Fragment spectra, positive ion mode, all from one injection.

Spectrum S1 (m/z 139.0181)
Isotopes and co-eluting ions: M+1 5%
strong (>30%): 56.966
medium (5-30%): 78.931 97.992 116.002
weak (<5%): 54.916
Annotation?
Likely calcium adduct ion: CaC4H7N2O+. A better scan would help confirm this. Eluted at 780 s. Collision energy 35.

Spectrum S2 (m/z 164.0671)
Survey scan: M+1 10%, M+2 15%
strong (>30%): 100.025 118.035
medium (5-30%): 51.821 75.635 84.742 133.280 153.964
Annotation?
Likely magnesium adduct ion: MgC6H10N3O+. A better scan would help confirm this. Eluted at 780 s. Collision energy 35.

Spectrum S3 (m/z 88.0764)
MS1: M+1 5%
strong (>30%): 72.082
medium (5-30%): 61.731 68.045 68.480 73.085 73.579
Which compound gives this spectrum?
The ion is C4H10NO+. A better scan would help confirm this. Eluted at 783 s. Collision energy 35.

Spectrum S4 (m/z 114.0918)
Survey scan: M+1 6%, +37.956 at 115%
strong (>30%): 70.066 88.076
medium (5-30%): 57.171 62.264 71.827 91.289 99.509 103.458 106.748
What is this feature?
Likely formula C6H11NO ([M+H]+, ion C6H12NO+). Eluted at 787 s. Collision energy 35.
Peak formulas, by exact mass: m/z 88.076 C4H10NO+; m/z 70.066 C4H8N+
Chance of each structure for C6H13NO2 [M+H-H2O]+: 4-(2-Hydroxyethyl)morpholine, OCCN1CCOCC1: 0.16; something else: 0.84

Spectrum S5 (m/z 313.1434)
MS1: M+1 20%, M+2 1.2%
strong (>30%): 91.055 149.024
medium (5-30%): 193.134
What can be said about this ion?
Likely Benzyl butyl phthalate, CCCCOC(=O)c1ccccc1C(=O)OCc1ccccc1 or a close isomer (C19H20O4, [M+H]+). Class: Benzene and substituted derivatives. Eluted at 787 s. Collision energy 35.
Peak formulas, by exact mass: m/z 149.024 C8H5O3+; m/z 91.055 C7H7+
Chance of each structure for C19H20O4 [M+H]+: Benzyl butyl phthalate, CCCCOC(=O)c1ccccc1C(=O)OCc1ccccc1: 0.86; something else: 0.14

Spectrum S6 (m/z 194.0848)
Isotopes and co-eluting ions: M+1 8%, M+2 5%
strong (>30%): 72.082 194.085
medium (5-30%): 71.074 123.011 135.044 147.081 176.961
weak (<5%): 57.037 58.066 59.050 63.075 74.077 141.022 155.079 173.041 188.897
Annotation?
Tentative composition C7H16NO3S+. Eluted at 787 s. Collision energy 35.
Peak formulas, by exact mass: m/z 194.085 C7H16NO3S+ (precursor); m/z 123.011 C3H7O3S+; m/z 72.082 C4H10N+; m/z 59.050 C3H7O+; m/z 58.066 C3H8N+

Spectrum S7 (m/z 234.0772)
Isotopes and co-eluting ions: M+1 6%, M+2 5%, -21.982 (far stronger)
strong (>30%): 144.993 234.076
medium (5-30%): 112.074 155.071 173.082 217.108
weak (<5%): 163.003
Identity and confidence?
Tentatively C[N+](C)(CCO)CCCS(=O)(=O)[O-] (C7H17NO4S, [M+Na]+). Class: Organic sulfonic acids and derivatives. Eluted at 791 s. Collision energy 35.
Peak formulas, by exact mass: m/z 234.076 C7H17NNaO4S+ (precursor); m/z 163.003 C3H8NaO4S+; m/z 144.993 C3H6NaO3S+; m/z 112.074 C4H11NNaO+
Chance of each structure for C7H17NO4S [M+Na]+: C[N+](C)(CCO)CCCS(=O)(=O)[O-]: 0.59; something else: 0.41

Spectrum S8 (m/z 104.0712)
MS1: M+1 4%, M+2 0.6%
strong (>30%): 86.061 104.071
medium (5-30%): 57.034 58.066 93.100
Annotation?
Tentatively 3-aminoisobutanoic acid, CC(CN)C(=O)O (C4H9NO2, [M+H]+). Eluted at 794 s. Collision energy 35.
Peak formulas, by exact mass: m/z 104.071 C4H10NO2+ (precursor); m/z 86.061 C4H8NO+; m/z 58.066 C3H8N+; m/z 57.034 C3H5O+
Chance of each structure for C4H9NO2 [M+H]+: 3-aminoisobutanoic acid, CC(CN)C(=O)O: 0.62; something else: 0.38

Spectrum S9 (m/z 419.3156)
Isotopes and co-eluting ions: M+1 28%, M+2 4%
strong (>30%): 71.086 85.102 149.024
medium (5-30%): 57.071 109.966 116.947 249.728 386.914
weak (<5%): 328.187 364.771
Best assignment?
Likely formula C26H42O4 ([M+H]+, ion C26H43O4+). Class: Benzene and substituted derivatives. Eluted at 794 s. Collision energy 35.
Peak formulas, by exact mass: m/z 149.024 C8H5O3+; m/z 85.102 C6H13+; m/z 71.086 C5H11+; m/z 57.071 C4H9+
Chance of each structure for C26H42O4 [M+H]+: Diisononyl phthalate, CC(C)CCCCCCOC(=O)c1ccccc1C(=O)OCCCCCCC(C)C: 0.30; Bis(3,5,5-trimethylhexyl) phthalate, CC(CCOC(=O)c1ccccc1C(=O)OCCC(C)CC(C)(C)C)CC(C)(C)C: 0.05; bis(2,4-dimethylheptyl) benzene-1,2-dicarboxylate, CCCC(C)CC(C)COC(=O)c1ccccc1C(=O)OCC(C)CC(C)CCC: 0.03; something else: 0.62

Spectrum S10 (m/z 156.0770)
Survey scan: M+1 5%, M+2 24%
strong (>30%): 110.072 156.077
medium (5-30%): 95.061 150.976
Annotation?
Likely formula C6H9N3O2 ([M+H]+, ion C6H10N3O2+). Eluted at 797 s. Collision energy 35.
Peak formulas, by exact mass: m/z 156.077 C6H10N3O2+ (precursor); m/z 110.072 C5H8N3+; m/z 95.061 C5H7N2+
Chance of each structure for C6H9N3O2 [M+H]+: histidine, NC(Cc1c[nH]cn1)C(=O)O: 0.34; 3-Imidazolyl-alanine, NC(Cc1ncc[nH]1)C(=O)O: 0.08; Cc1ncc(N)n1CC(=O)O (in silico): 0.05; something else: 0.53

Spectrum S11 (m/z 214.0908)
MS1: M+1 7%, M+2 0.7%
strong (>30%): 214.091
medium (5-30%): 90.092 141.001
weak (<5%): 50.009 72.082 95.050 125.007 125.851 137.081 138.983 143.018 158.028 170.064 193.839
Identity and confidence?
Tentative composition C7H18NO4S+. What was isolated is the M+2 isotope of that ion. Eluted at 798 s. Collision energy 35.

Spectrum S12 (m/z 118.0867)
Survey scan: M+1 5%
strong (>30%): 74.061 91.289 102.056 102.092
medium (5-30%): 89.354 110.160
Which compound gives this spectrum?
The ion is C5H12NO2+. Eluted at 801 s. Collision energy 35.
Peak formulas, by exact mass: m/z 102.056 C4H8NO2+; m/z 74.061 C3H8NO+

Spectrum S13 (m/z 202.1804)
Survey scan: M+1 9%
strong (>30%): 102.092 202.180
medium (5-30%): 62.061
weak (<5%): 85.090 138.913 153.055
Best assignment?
Likely 4-Hydroxy-1-(2-hydroxyethyl)-2,2,6,6-tetramethylpiperidine, CC1(C)CC(O)CC(C)(C)N1CCO (C11H23NO2, [M+H]+). Eluted at 801 s. Collision energy 35.
Peak formulas, by exact mass: m/z 202.180 C11H24NO2+ (precursor); m/z 102.092 C5H12NO+; m/z 62.061 C2H8NO+
Chance of each structure for C11H23NO2 [M+H]+: 4-Hydroxy-1-(2-hydroxyethyl)-2,2,6,6-tetramethylpiperidine, CC1(C)CC(O)CC(C)(C)N1CCO: 0.77; something else: 0.23

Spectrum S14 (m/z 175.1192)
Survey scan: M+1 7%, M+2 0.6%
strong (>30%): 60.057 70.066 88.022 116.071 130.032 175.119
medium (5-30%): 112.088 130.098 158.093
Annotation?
Likely Arginine, NC(N)=NCCCC(N)C(=O)O (C6H14N4O2, [M+H]+). Class: Carboxylic acids and derivatives. Eluted at 805 s. Collision energy 35.
Peak formulas, by exact mass: m/z 175.119 C6H15N4O2+ (precursor); m/z 158.093 C6H12N3O2+; m/z 130.098 C5H12N3O+; m/z 116.071 C5H10NO2+ from *CCCC(N)C(=O)O; m/z 112.088 C5H10N3+; m/z 70.066 C4H8N+
Chance of each structure for C6H14N4O2 [M+H]+: Arginine, NC(N)=NCCCC(N)C(=O)O: 0.89; something else: 0.11

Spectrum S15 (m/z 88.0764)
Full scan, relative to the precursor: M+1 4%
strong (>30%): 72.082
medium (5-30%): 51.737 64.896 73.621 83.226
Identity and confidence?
Tentative composition C4H10NO+. Eluted at 805 s. Collision energy 35.

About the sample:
Sample origin: Mus musculus
Instrument: Thermo Q Exactive Orbitrap
Treatment: 13C-glucose infusion of dam for 3 hours
Genotype: Akita diabetic dam
Time: embryonic day 12
Material: fetal heart
Health: diabetic pregnancy (hyperglycemic)
Data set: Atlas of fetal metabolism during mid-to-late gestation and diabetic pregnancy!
